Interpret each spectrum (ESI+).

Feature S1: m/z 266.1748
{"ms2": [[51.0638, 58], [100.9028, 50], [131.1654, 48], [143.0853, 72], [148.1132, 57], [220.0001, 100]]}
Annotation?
Ion formula C15H24NO3+; adduct and structure open. A better scan would help confirm this. Much of the strong signal is not assigned to this ion.

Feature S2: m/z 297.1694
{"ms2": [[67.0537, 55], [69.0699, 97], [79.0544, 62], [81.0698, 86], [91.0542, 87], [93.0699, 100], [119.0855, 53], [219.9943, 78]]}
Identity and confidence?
C16H25O5+; most likely C16H24O5 as [M+H]+. No structure assigned. A better scan would help confirm this. (p = 0.78).
Peak assignments: 67.0537: C5H7+; 69.0699: C5H9+; 79.0544: C6H7+; 81.0698: C6H9+; 91.0542: C7H7+; 93.0699: C7H9+; 119.0855: C9H11+

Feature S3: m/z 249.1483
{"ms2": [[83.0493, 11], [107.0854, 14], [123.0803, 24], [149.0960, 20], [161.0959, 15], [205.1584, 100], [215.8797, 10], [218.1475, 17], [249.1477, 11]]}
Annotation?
C15H21O3+; most likely C15H20O3 as [M+H]+. No structure assigned. (p = 0.71).
Peak assignments: 83.0493: C5H7O+; 107.0854: C8H11+; 123.0803: C8H11O+; 149.0960: C10H13O+; 161.0959: C11H13O+ (C4H8O2 lost); 205.1584: C14H21O+ (CO2 lost); 249.1477: C15H21O3+ precursor

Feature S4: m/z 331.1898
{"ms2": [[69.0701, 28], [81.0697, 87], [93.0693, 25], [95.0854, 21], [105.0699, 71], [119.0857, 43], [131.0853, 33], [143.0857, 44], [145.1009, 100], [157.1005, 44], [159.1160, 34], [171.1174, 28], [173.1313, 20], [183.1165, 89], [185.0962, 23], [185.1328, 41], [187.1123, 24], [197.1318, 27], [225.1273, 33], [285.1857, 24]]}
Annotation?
Best ion formula, uncertain: C20H27O4+. (p = 0.84).
Peak assignments: 69.0701: C5H9+; 81.0697: C6H9+; 93.0693: C7H9+; 95.0854: C7H11+; 105.0699: C8H9+; 119.0857: C9H11+; 131.0853: C10H11+; 143.0857: C11H11+; 145.1009: C11H13+; 157.1005: C12H13+; 159.1160: C12H15+; 171.1174: C13H15+; 183.1165: C14H15+; 185.0962: C13H13O+; 185.1328: C14H17+; 187.1123: C13H15O+; 197.1318: C15H17+; 225.1273: C16H17O+; 285.1857: C19H25O2+ (CH2O2 lost)

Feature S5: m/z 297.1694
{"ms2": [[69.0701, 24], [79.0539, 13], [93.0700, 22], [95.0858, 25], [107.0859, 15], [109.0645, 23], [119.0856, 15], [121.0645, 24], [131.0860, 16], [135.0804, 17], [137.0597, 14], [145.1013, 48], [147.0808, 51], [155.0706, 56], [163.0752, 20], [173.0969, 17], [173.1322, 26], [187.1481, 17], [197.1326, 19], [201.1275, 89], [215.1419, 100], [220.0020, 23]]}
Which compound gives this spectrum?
C16H25O5+; most likely C16H24O5 as [M+H]+. No structure assigned. (p = 0.81).
Peak assignments: 69.0701: C5H9+; 79.0539: C6H7+; 93.0700: C7H9+; 95.0858: C7H11+; 107.0859: C8H11+; 109.0645: C7H9O+; 119.0856: C9H11+; 121.0645: C8H9O+; 131.0860: C10H11+; 135.0804: C9H11O+; 137.0597: C8H9O2+; 145.1013: C11H13+; 147.0808: C10H11O+; 155.0706: C8H11O3+; 163.0752: C10H11O2+; 173.1322: C13H17+; 187.1481: C14H19+; 197.1326: C15H17+; 201.1275: C14H17O+ (C2H8O4 lost)

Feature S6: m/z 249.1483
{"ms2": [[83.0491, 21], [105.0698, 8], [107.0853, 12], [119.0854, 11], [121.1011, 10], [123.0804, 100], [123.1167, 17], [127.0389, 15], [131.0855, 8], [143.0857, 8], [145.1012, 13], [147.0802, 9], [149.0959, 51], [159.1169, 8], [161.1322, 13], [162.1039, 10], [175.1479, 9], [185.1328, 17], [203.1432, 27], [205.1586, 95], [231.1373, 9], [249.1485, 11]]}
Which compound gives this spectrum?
C15H21O3+; most likely C15H20O3 as [M+H]+. No structure assigned. (p = 0.72).
Peak assignments: 83.0491: C5H7O+; 105.0698: C8H9+; 107.0853: C8H11+; 119.0854: C9H11+; 121.1011: C9H13+; 123.0804: C8H11O+; 123.1167: C9H15+; 127.0389: C6H7O3+; 131.0855: C10H11+; 143.0857: C11H11+; 145.1012: C11H13+; 147.0802: C10H11O+; 149.0959: C10H13O+; 159.1169: C12H15+ (C3H6O3 lost); 161.1322: C12H17+ (C3H4O3 lost); 162.1039: C11H14O+•; 175.1479: C13H19+ (C2H2O3 lost); 185.1328: C14H17+ (CH2O2 + H2O lost); 203.1432: C14H19O+ (CH2O2 lost); 205.1586: C14H21O+ (CO2 lost); 231.1373: C15H19O2+ (H2O lost); 249.1485: C15H21O3+ precursor

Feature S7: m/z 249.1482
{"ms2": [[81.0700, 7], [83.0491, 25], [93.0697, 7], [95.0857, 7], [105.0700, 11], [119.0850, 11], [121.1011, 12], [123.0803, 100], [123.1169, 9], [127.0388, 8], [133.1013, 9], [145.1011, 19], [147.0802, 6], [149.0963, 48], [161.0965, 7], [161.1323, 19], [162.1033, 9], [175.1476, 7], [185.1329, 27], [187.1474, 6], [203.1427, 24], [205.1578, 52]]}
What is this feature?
C15H21O3+; most likely C15H20O3 as [M+H]+. No structure assigned. (p = 0.71).
Peak assignments: 81.0700: C6H9+; 83.0491: C5H7O+; 93.0697: C7H9+; 95.0857: C7H11+; 105.0700: C8H9+; 119.0850: C9H11+; 121.1011: C9H13+; 123.0803: C8H11O+; 123.1169: C9H15+; 127.0388: C6H7O3+; 133.1013: C10H13+; 145.1011: C11H13+; 147.0802: C10H11O+; 149.0963: C10H13O+; 161.0965: C11H13O+ (C4H8O2 lost); 161.1323: C12H17+ (C3H4O3 lost); 175.1476: C13H19+ (C2H2O3 lost); 185.1329: C14H17+ (CH2O2 + H2O lost); 187.1474: C14H19+ (CH2O3 lost); 203.1427: C14H19O+ (CH2O2 lost); 205.1578: C14H21O+ (CO2 lost)

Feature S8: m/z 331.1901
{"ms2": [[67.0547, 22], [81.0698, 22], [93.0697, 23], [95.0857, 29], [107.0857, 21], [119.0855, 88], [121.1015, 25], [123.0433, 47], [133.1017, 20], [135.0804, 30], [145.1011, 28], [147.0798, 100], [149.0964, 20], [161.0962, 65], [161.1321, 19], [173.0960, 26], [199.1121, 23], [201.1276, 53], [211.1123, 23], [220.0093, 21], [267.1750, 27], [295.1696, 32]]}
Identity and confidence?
Best ion formula, uncertain: C20H27O4+. (p = 0.80).
Peak assignments: 67.0547: C5H7+; 81.0698: C6H9+; 93.0697: C7H9+; 95.0857: C7H11+; 107.0857: C8H11+; 119.0855: C9H11+; 121.1015: C9H13+; 123.0433: C7H7O2+; 133.1017: C10H13+; 135.0804: C9H11O+; 145.1011: C11H13+; 147.0798: C10H11O+; 149.0964: C10H13O+; 161.0962: C11H13O+; 161.1321: C12H17+; 173.0960: C12H13O+; 199.1121: C14H15O+; 201.1276: C14H17O+; 211.1123: C15H15O+; 267.1750: C19H23O+ (CH2O2 + H2O lost); 295.1696: C20H23O2+ (2 H2O lost)

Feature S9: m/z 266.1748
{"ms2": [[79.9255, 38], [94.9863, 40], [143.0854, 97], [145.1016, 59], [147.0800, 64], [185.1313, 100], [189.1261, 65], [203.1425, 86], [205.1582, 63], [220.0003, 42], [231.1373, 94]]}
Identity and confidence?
C15H24NO3+; most likely C15H20O3 as [M+NH4]+. No structure assigned. (p = 0.70).
Possible structures for C15H20O3 [M+NH4]+ (probability): parthenolide, C=C1C(=O)OC2C1CCC(C)=CCCC1(C)OC21, p=0.48; Eupatolide, C=C1C(=O)OC2C=C(C)CCC=C(C)CC(O)C12, p=0.04; Haageanolide, C=C1C(=O)OC2C=C(C)CCC=C(C)C(O)CC12, p=0.03; C=C1C(=O)OC2C1CCC(C)C1CCC3(C)OC123, p=0.03; not listed, p=0.42
Peak assignments: 143.0854: C11H11+; 145.1016: C11H13+; 147.0800: C10H11O+; 203.1425: C14H19O+ (CH5NO2 lost); 205.1582: C14H21O+ (CH3NO2 lost); 231.1373: C15H19O2+ (H2O + NH3 lost)

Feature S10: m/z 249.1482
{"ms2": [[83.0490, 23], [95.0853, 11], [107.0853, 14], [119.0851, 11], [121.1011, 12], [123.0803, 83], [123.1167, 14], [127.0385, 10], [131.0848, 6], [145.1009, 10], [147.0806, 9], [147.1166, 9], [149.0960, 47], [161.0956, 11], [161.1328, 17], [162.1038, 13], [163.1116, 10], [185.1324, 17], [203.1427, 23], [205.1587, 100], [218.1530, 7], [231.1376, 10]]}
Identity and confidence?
C15H21O3+; most likely C15H20O3 as [M+H]+. No structure assigned. (p = 0.72).
Peak assignments: 83.0490: C5H7O+; 95.0853: C7H11+; 107.0853: C8H11+; 119.0851: C9H11+; 121.1011: C9H13+; 123.0803: C8H11O+; 123.1167: C9H15+; 127.0385: C6H7O3+; 131.0848: C10H11+; 145.1009: C11H13+; 147.0806: C10H11O+; 147.1166: C11H15+; 149.0960: C10H13O+; 161.0956: C11H13O+ (C4H8O2 lost); 161.1328: C12H17+ (C3H4O3 lost); 162.1038: C11H14O+•; 163.1116: C11H15O+ (C4H6O2 lost); 185.1324: C14H17+ (CH2O2 + H2O lost); 203.1427: C14H19O+ (CH2O2 lost); 205.1587: C14H21O+ (CO2 lost); 231.1376: C15H19O2+ (H2O lost)

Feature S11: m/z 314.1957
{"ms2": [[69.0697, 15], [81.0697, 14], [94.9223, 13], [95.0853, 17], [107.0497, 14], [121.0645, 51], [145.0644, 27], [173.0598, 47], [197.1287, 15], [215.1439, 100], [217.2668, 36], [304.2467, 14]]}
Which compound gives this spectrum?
C16H28NO5+; most likely C16H24O5 as [M+NH4]+. No structure assigned. A better scan would help confirm this. (p = 0.87).
Peak assignments: 69.0697: C5H9+; 81.0697: C6H9+; 95.0853: C7H11+; 107.0497: C7H7O+; 121.0645: C8H9O+; 145.0644: C10H9O+; 215.1439: C15H19O+ (CH9NO4 lost)

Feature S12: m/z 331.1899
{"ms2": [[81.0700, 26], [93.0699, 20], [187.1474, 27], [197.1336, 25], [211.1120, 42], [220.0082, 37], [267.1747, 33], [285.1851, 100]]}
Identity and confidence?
[M+H]+ of C20H26O4; best candidate, uncertain: Carnosol, CC(C)c1cc2c(c(O)c1O)C13CCCC(C)(C)C1CC2OC3=O. (p = 0.61).
Possible structures for C20H26O4 [M+H]+ (probability): Carnosol, CC(C)c1cc2c(c(O)c1O)C13CCCC(C)(C)C1CC2OC3=O, p=0.61; not listed, p=0.39
Peak assignments: 81.0700: C6H9+; 93.0699: C7H9+; 187.1474: C14H19+; 211.1120: C15H15O+; 267.1747: C19H23O+ (CH2O2 + H2O lost); 285.1851: C19H25O2+ (CH2O2 lost)

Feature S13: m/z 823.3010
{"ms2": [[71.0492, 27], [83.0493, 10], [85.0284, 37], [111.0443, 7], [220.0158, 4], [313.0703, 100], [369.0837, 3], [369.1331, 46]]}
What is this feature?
C39H51O19+; most likely C39H50O19 as [M+H]+. No structure assigned. (p = 0.99).
Possible structures for C39H50O19 [M+H]+ (probability): Epimedin C, COc1ccc(-c2oc3c(CC=C(C)C)c(OC4OC(CO)C(O)C(O)C4O)cc(O)c3c(=O)c2OC2OC(C)C(O)C(O)C2OC2OC(C)C(O)C(O)C2O)cc1, p=0.07; COc1ccc(-c2oc3c(CC=C(C)C)c(OC4OC(CO)C(O)C(O)C4O)cc(O)c3c(=O)c2OC2OC(C)C(O)C(OC3OC(C)C(O)C(O)C3O)C2O)cc1, p=0.05; not listed, p=0.88
Peak assignments: 71.0492: C4H7O+; 83.0493: C5H7O+; 85.0284: C4H5O2+; 111.0443: C6H7O2+; 313.0703: C17H13O6+; 369.1331: C21H21O6+

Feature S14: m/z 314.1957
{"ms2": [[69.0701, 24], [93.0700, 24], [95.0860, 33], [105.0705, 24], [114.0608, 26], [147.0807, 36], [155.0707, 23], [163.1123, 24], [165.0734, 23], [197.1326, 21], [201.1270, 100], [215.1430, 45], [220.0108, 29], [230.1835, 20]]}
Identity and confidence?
C16H28NO5+; most likely C16H24O5 as [M+NH4]+. No structure assigned. A better scan would help confirm this. (p = 0.85).
Peak assignments: 69.0701: C5H9+; 93.0700: C7H9+; 95.0860: C7H11+; 105.0705: C8H9+; 147.0807: C10H11O+; 155.0707: C8H11O3+; 163.1123: C11H15O+; 197.1326: C15H17+; 201.1270: C14H17O+; 215.1430: C15H19O+ (CH9NO4 lost)

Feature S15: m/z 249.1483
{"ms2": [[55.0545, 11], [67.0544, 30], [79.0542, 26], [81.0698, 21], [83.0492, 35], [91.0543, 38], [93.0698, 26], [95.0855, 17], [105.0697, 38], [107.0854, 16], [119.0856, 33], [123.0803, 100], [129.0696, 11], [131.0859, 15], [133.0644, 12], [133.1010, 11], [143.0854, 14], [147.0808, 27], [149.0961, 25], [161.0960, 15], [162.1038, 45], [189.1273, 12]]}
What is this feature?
C15H21O3+; most likely C15H20O3 as [M+H]+. No structure assigned. (p = 0.70).
Peak assignments: 55.0545: C4H7+; 67.0544: C5H7+; 79.0542: C6H7+; 81.0698: C6H9+; 83.0492: C5H7O+; 91.0543: C7H7+; 93.0698: C7H9+; 95.0855: C7H11+; 105.0697: C8H9+; 107.0854: C8H11+; 119.0856: C9H11+; 123.0803: C8H11O+; 129.0696: C10H9+; 131.0859: C10H11+; 133.0644: C9H9O+; 133.1010: C10H13+; 143.0854: C11H11+; 147.0808: C10H11O+; 149.0961: C10H13O+; 161.0960: C11H13O+ (C4H8O2 lost); 162.1038: C11H14O+•; 189.1273: C13H17O+ (C2H4O2 lost)

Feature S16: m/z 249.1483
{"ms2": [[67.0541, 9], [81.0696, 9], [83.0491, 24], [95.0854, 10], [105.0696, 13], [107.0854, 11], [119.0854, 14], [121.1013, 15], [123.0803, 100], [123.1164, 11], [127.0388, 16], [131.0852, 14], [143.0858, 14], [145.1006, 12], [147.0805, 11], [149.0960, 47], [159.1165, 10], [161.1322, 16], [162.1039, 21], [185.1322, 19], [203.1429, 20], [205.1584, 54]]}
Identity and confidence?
C15H21O3+; most likely C15H20O3 as [M+H]+. No structure assigned. (p = 0.73).
Peak assignments: 67.0541: C5H7+; 81.0696: C6H9+; 83.0491: C5H7O+; 95.0854: C7H11+; 105.0696: C8H9+; 107.0854: C8H11+; 119.0854: C9H11+; 121.1013: C9H13+; 123.0803: C8H11O+; 123.1164: C9H15+; 127.0388: C6H7O3+; 131.0852: C10H11+; 143.0858: C11H11+; 145.1006: C11H13+; 147.0805: C10H11O+; 149.0960: C10H13O+; 159.1165: C12H15+ (C3H6O3 lost); 161.1322: C12H17+ (C3H4O3 lost); 162.1039: C11H14O+•; 185.1322: C14H17+ (CH2O2 + H2O lost); 203.1429: C14H19O+ (CH2O2 lost); 205.1584: C14H21O+ (CO2 lost)

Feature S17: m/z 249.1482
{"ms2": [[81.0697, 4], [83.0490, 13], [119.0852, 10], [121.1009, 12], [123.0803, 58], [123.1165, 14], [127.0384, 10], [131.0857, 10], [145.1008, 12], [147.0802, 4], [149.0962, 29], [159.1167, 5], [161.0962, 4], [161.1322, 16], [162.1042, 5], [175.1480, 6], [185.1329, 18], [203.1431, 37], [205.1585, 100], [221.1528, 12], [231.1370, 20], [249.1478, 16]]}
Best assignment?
C15H21O3+; most likely C15H20O3 as [M+H]+. No structure assigned. (p = 0.70).
Peak assignments: 81.0697: C6H9+; 83.0490: C5H7O+; 119.0852: C9H11+; 121.1009: C9H13+; 123.0803: C8H11O+; 123.1165: C9H15+; 127.0384: C6H7O3+; 131.0857: C10H11+; 145.1008: C11H13+; 147.0802: C10H11O+; 149.0962: C10H13O+; 159.1167: C12H15+ (C3H6O3 lost); 161.0962: C11H13O+ (C4H8O2 lost); 161.1322: C12H17+ (C3H4O3 lost); 175.1480: C13H19+ (C2H2O3 lost); 185.1329: C14H17+ (CH2O2 + H2O lost); 203.1431: C14H19O+ (CH2O2 lost); 205.1585: C14H21O+ (CO2 lost); 221.1528: C14H21O2+ (CO lost); 231.1370: C15H19O2+ (H2O lost); 249.1478: C15H21O3+ precursor

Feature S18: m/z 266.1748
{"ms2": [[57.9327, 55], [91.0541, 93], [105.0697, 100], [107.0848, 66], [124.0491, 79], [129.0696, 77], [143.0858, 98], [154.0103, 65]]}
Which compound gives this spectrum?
Best ion formula, uncertain: C15H24NO3+. (p = 0.66).
Peak assignments: 91.0541: C7H7+; 105.0697: C8H9+; 107.0848: C8H11+; 129.0696: C10H9+; 143.0858: C11H11+

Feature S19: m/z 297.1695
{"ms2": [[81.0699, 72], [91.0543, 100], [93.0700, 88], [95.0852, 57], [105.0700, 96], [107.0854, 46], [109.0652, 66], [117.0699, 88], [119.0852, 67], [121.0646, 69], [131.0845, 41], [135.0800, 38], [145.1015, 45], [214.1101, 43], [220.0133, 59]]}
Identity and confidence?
C16H25O5+; most likely C16H24O5 as [M+H]+. No structure assigned. (p = 0.77).
Peak assignments: 81.0699: C6H9+; 91.0543: C7H7+; 93.0700: C7H9+; 95.0852: C7H11+; 105.0700: C8H9+; 107.0854: C8H11+; 109.0652: C7H9O+; 117.0699: C9H9+; 119.0852: C9H11+; 121.0646: C8H9O+; 131.0845: C10H11+; 135.0800: C9H11O+; 145.1015: C11H13+

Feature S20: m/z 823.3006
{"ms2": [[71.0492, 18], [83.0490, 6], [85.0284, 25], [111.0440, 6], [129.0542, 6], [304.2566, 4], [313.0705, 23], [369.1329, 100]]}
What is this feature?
C39H51O19+; most likely C39H50O19 as [M+H]+. No structure assigned. (p = 1.00).
Possible structures for C39H50O19 [M+H]+ (probability): Epimedin C, COc1ccc(-c2oc3c(CC=C(C)C)c(OC4OC(CO)C(O)C(O)C4O)cc(O)c3c(=O)c2OC2OC(C)C(O)C(O)C2OC2OC(C)C(O)C(O)C2O)cc1, p=0.07; COc1ccc(-c2oc3c(CC=C(C)C)c(OC4OC(CO)C(O)C(O)C4O)cc(O)c3c(=O)c2OC2OC(C)C(O)C(OC3OC(C)C(O)C(O)C3O)C2O)cc1, p=0.05; not listed, p=0.88
Peak assignments: 71.0492: C4H7O+; 83.0490: C5H7O+; 85.0284: C4H5O2+; 111.0440: C6H7O2+; 129.0542: C6H9O3+; 313.0705: C17H13O6+; 369.1329: C21H21O6+

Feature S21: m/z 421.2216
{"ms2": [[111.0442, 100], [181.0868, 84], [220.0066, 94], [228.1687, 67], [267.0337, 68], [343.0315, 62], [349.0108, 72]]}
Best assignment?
Best ion formula, uncertain: C23H33O7+. A better scan would help confirm this. Much of the strong signal is not assigned to this ion.

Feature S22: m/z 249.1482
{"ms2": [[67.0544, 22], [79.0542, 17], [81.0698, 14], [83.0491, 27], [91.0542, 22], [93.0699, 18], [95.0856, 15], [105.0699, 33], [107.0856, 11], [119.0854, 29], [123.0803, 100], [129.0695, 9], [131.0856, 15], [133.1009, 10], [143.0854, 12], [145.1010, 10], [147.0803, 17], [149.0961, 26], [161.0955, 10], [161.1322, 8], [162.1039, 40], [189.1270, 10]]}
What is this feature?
C15H21O3+; most likely C15H20O3 as [M+H]+. No structure assigned. (p = 0.71).
Peak assignments: 67.0544: C5H7+; 79.0542: C6H7+; 81.0698: C6H9+; 83.0491: C5H7O+; 91.0542: C7H7+; 93.0699: C7H9+; 95.0856: C7H11+; 105.0699: C8H9+; 107.0856: C8H11+; 119.0854: C9H11+; 123.0803: C8H11O+; 129.0695: C10H9+; 131.0856: C10H11+; 133.1009: C10H13+; 143.0854: C11H11+; 145.1010: C11H13+; 147.0803: C10H11O+; 149.0961: C10H13O+; 161.0955: C11H13O+ (C4H8O2 lost); 161.1322: C12H17+ (C3H4O3 lost); 162.1039: C11H14O+•; 189.1270: C13H17O+ (C2H4O2 lost)
